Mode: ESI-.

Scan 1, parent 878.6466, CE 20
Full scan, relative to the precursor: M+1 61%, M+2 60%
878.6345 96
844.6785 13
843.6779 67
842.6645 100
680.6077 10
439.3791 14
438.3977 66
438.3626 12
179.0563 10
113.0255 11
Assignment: The ion is C48H93ClNO10-. Class: Sphingolipids. This scan alone may not settle the call. Estimated probability 0.95. Elutes at 5.3 min.
Fragment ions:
m/z 113.0255 C5H5O3-
m/z 179.0563 C6H11O6-
m/z 438.3626 C26H48NO4-
m/z 438.3977 C27H52NO3-
m/z 439.3791 C27H51O4-
m/z 680.6077 C43H83ClNO2-

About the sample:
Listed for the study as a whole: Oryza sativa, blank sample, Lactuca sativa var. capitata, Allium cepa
Acquired on: Waters Xevo G2 Q-Tof
Sample: tissue: vegetative shoot apex, leaf; organism: Ananas comosus
Data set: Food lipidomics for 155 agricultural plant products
